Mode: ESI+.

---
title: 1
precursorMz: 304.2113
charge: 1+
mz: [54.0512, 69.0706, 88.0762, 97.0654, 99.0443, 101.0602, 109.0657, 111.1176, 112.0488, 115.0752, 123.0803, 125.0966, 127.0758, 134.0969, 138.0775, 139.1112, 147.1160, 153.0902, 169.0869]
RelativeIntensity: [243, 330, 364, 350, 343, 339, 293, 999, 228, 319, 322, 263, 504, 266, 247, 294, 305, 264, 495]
annotation: [null, "C5H9+", "C4H10NO+", "C6H9O+", "C5H7O2+", "C5H9O2+", "C7H9O+ (C8H21NO4 lost)", "C8H15+ (C7H15NO5 lost)", null, "C6H11O2+ (C9H19NO3 lost)", "C8H11O+ (C7H19NO4 lost)", "C8H13O+ (C7H17NO4 lost)", "C7H11O2+ (C8H19NO3 lost)", "C9H12N+ (C6H18O5 lost)", "C4H12NO4+ (C11H18O lost)", null, null, null, null]
Interpretation: Ion formula probably C15H30NO5+. This scan alone may not settle the call. Confidence 0.77. Retention time: 637 s. Collision energy 30.

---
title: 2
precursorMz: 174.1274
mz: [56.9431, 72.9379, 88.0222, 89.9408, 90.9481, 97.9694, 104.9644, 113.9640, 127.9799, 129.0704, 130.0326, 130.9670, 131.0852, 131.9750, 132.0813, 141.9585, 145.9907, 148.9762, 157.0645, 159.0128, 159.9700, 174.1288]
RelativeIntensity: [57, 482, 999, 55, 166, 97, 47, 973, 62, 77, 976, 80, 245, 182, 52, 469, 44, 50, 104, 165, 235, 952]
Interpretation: Composition C12H16N+; not identified further. Another ion of the same compound would help confirm this. Some main peaks are unassigned, so the spectrum may be mixed. The spectrum may be mixed. Retention time: 637 s. Collision energy 30.

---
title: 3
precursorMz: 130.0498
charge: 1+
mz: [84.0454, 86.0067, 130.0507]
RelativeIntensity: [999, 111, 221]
annotation: ["C4H6NO+ (CH2O2 lost)", null, "precursor"]
Interpretation: Composition C5H8NO3+; not identified further. Likely class: Carboxylic acids and derivatives. Confidence 0.99. Retention time: 639 s. Collision energy 30.
Possible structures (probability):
- glutamic acid, NC(CCC(=O)O)C(=O)O as [M+H-H2O]+ 0.30
- Pyroglutamic acid, O=C1CCC(C(=O)O)N1 as [M+H]+ 0.13
- 4-hydroxy-2,3-dihydro-1H-pyrrole-2-carboxylic acid, O=C(O)C1CC(O)=CN1 as [M+H]+ 0.10
- 3,4-dihydro-2H-1,4-oxazine-3-carboxylic acid, O=C(O)C1COC=CN1 as [M+H]+ 0.07
- something else 0.40

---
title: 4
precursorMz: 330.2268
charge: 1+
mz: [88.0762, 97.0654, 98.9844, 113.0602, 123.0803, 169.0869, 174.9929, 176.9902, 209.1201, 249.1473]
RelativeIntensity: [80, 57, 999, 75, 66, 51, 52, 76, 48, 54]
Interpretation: Ion formula probably C17H32NO5+. The call may need more than this one scan. Some main peaks are unassigned, so the spectrum may be mixed. Retention time: 640 s. Collision energy 30.

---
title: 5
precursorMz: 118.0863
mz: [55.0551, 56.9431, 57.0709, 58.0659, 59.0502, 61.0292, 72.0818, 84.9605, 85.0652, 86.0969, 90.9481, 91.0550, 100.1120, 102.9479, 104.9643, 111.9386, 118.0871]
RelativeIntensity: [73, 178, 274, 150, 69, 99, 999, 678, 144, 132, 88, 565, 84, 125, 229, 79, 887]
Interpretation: Composition C5H12NO2+; not identified further. Retention time: 650 s. Collision energy 30.

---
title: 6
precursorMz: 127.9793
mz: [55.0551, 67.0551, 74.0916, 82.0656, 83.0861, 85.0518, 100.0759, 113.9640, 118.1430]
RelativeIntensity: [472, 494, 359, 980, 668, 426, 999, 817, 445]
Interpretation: Probably not a sample metabolite as such: iron adduct ion, FeC3H6NO+. This scan alone may not settle the call. Confidence 0.92. Retention time: 653 s. Collision energy 30.

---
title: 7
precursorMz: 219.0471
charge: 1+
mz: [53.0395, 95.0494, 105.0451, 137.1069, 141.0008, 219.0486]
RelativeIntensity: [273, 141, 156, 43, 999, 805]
annotation: ["C4H5+ (C8H6O2S lost)", "C6H7O+ (C6H4OS lost)", null, null, "C6H5O2S+ (C6H6 lost)", "precursor"]
Interpretation: Likely Diphenylsulfone, O=S(=O)(c1ccccc1)c1ccccc1 (C12H10O2S, [M+H]+). Likely class: Benzene and substituted derivatives. Confidence 0.89. Retention time: 656 s. Collision energy 30.
Possible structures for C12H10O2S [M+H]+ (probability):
- Diphenylsulfone, O=S(=O)(c1ccccc1)c1ccccc1 0.89
- something else 0.11

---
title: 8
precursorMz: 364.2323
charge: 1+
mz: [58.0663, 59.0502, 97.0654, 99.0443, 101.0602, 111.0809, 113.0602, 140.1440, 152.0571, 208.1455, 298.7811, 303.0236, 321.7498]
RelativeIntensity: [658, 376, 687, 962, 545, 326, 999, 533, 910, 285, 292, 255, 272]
annotation: ["C3H8N+", "C3H7O+", "C6H9O+", "C5H7O2+", "C5H9O2+", "C7H11O+", "C6H9O2+", "C9H18N+", null, null, null, null, null]
Interpretation: Ion formula probably C17H34NO7+. Another ion of the same compound would help confirm this. Confidence 0.76. Retention time: 661 s. Collision energy 30.

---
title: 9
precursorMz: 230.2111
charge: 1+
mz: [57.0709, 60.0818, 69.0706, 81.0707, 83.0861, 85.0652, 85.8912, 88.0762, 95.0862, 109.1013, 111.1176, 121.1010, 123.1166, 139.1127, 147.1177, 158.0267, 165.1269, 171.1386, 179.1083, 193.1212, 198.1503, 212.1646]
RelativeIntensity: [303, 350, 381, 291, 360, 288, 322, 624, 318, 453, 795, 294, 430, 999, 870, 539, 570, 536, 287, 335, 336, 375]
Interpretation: Composition C13H28NO2+; not identified further. Retention time: 665 s. Collision energy 30.

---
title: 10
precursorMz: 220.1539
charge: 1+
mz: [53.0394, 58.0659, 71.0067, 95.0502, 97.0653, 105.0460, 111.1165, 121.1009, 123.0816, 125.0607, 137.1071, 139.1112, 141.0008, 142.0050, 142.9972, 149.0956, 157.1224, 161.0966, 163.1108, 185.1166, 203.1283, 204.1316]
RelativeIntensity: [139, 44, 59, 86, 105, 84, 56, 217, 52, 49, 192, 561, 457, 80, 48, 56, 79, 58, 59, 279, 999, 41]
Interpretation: Composition C10H22NO4+; not identified further. Another ion of the same compound would help confirm this. Retention time: 672 s. Collision energy 30.

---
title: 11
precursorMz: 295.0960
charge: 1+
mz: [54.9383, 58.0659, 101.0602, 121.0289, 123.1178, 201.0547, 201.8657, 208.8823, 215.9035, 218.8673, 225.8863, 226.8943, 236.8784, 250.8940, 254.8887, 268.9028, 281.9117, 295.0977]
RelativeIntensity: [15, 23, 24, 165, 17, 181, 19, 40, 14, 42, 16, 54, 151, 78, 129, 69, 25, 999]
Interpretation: C18H15O4+; most likely C18H14O4 as [M+H]+. No structure assigned. Retention time: 676 s. Collision energy 30.

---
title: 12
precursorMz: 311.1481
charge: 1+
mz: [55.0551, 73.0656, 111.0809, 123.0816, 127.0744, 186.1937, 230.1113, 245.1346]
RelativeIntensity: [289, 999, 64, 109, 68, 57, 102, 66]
annotation: ["C4H7+", "C4H9O+", "C7H11O+", "C8H11O+ (C8H12O5 lost)", null, null, null, null]
Interpretation: C16H23O6+; most likely C16H22O6 as [M+H]+. No structure assigned. Confidence 0.80. Retention time: 698 s. Collision energy 30.
Possible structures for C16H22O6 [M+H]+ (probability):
- Bis(2-ethoxyethyl) phthalate, CCOCCOC(=O)c1ccccc1C(=O)OCCOCC 0.18
- bis(4-hydroxybutyl) benzene-1,2-dicarboxylate, O=C(OCCCCO)c1ccccc1C(=O)OCCCCO 0.14
- something else 0.68

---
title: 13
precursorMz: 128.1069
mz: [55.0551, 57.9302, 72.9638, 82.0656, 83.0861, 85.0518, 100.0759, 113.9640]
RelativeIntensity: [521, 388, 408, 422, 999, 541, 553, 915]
annotation: ["C4H7+ (C3H7NO lost)", null, null, "C5H8N+ (C2H6O lost)", "C6H11+ (CH3NO lost)", null, "C5H10NO+ (C2H4 lost)", null]
Interpretation: C7H14NO+; most likely C7H13NO as [M+H]+. No structure assigned. Confidence 0.70. The spectrum may be mixed. Retention time: 699 s. Collision energy 30.
Possible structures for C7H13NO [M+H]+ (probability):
- N-Cyclohexylformamide, O=CNC1CCCCC1 0.31
- something else 0.69

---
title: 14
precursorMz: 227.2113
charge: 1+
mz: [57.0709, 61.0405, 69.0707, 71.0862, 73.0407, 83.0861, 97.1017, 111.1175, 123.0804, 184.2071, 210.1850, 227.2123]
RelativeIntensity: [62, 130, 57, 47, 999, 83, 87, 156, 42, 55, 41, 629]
annotation: ["C4H9+ (C9H18N2O lost)", null, "C5H9+ (C8H18N2O lost)", "C5H11+ (C8H16N2O lost)", "C2H5N2O+ (C11H22 lost)", "C6H11+ (C7H16N2O lost)", "C7H13+ (C6H14N2O lost)", "C8H15+ (C5H12N2O lost)", "C8H11O+ (C5H16N2 lost)", "C12H26N+ (HNCO lost)", null, "precursor"]
Interpretation: C13H27N2O+; most likely C13H26N2O as [M+H]+. No structure assigned. Confidence 0.70. Retention time: 703 s. Collision energy 30.

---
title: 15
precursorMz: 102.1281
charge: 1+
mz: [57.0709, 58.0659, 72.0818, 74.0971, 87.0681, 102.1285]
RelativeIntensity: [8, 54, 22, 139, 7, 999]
annotation: ["C4H9+ (C2H7N lost)", "C3H8N+ (C3H8 lost)", "C4H10N+ (C2H6 lost)", "C4H12N+ (C2H4 lost)", null, "precursor"]
Interpretation: Likely Triethylamine, CCN(CC)CC (C6H15N, [M+H]+). Likely class: Organonitrogen compounds. Confidence 0.78. Retention time: 707 s. Collision energy 30.
Possible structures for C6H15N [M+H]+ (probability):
- Triethylamine, CCN(CC)CC 0.78
- something else 0.22

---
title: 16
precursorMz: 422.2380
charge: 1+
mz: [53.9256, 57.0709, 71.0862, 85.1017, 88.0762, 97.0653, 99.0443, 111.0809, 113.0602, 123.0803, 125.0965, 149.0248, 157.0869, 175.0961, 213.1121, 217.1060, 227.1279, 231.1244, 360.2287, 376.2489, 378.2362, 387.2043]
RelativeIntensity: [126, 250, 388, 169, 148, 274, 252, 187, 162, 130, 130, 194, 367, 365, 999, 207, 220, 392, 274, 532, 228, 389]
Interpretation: Precursor loses H2O + NH3 to 387.2043. Fragments with one fitting formula: 157.0869 C8H13O3+, 125.0965 C8H13O+, 113.0602 C6H9O2+, 111.0809 C7H11O+, 99.0443 C5H7O2+, 97.0653 C6H9O+, 88.0762 C4H10NO+, 85.1017 C6H13+, 71.0862 C5H11+. No formula scored well. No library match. Retention time: 715 s. Collision energy 30.

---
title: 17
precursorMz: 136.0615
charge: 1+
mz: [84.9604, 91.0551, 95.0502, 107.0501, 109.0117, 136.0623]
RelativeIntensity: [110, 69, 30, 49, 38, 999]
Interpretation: Ion formula probably C5H6N5+. This scan alone may not settle the call. Retention time: 715 s. Collision energy 30.

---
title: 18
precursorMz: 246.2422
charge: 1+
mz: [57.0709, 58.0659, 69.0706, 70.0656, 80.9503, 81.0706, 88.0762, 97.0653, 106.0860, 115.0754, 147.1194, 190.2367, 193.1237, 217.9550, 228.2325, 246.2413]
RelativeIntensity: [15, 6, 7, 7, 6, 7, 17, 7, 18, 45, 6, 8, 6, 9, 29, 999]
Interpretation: Precursor loses H2O to 228.2325. Fragments with one fitting formula: 88.0762 C4H10NO+, 58.0659 C3H8N+. No formula scored well. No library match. Retention time: 720 s. Collision energy 30.

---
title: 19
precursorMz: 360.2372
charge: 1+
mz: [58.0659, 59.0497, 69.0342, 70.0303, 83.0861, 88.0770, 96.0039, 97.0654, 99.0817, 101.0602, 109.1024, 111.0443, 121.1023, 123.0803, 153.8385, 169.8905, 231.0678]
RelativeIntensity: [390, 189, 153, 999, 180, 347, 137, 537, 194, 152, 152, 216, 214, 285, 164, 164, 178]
annotation: ["C3H8N+", "C3H7O+", "C4H5O+", null, "C6H11+", "C4H10NO+", null, "C6H9O+", "C6H11O+", "C5H9O2+", "C8H13+", "C6H7O2+", "C9H13+", "C8H11O+", null, null, null]
Interpretation: Ion formula probably C18H34NO6+. This scan alone may not settle the call. Confidence 0.78. Retention time: 720 s. Collision energy 30.

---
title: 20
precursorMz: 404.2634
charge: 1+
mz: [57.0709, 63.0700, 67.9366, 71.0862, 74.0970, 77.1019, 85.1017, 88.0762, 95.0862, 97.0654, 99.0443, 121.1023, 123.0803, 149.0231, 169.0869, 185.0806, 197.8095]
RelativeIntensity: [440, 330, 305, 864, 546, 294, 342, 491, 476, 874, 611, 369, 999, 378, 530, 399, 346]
annotation: ["C4H9+", null, null, "C5H11+", "C4H12N+", null, "C6H13+", "C4H10NO+", "C7H11+", "C6H9O+", "C5H7O2+", "C9H13+", "C8H11O+", "C8H5O3+", "C9H13O3+", "C9H13O4+", null]
Interpretation: Ion formula probably C20H38NO7+. Confidence 0.60. Retention time: 720 s. Collision energy 30.
Possible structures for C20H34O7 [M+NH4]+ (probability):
- oleandolide, CC1CC2(CO2)C(=O)C(C)C(O)C(C)C(C)OC(=O)C(C)C(O)C(C)C1O 0.13
- something else 0.87

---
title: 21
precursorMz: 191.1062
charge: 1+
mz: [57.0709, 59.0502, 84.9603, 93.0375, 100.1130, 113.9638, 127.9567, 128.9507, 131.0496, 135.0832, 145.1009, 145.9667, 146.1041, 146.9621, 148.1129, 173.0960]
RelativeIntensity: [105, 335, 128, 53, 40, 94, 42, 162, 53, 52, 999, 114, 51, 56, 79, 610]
annotation: ["C4H9+ (C8H6O2 lost)", "C3H7O+ (C9H8O lost)", null, null, null, null, null, null, "C9H7O+ (C3H8O lost)", null, "C11H13+ (CH2O2 lost)", null, null, null, null, "C12H13O+ (H2O lost)"]
Interpretation: Tentatively Butylphthalide, CCCCC1OC(=O)c2ccccc21 (C12H14O2, [M+H]+). Confidence 0.58. Retention time: 722 s. Collision energy 30.
Possible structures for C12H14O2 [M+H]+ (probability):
- Butylphthalide, CCCCC1OC(=O)c2ccccc21 0.58
- something else 0.42

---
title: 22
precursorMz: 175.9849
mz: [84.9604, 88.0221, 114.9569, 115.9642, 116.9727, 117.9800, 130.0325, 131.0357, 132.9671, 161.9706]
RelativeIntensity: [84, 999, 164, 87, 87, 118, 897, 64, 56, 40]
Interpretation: Likely inorganic or metal-containing ion. This scan alone may not settle the call. Confidence 0.78. Retention time: 727 s. Collision energy 30.

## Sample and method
Organism: Homo sapiens
Mass spectrometer: Agilent 6545 QTOF
Strain: MDA-MB-231
Genotype: KDM2B knockdown (shKDM2B)
Material: breast cancer cells
Extract: 80% methanol
Sample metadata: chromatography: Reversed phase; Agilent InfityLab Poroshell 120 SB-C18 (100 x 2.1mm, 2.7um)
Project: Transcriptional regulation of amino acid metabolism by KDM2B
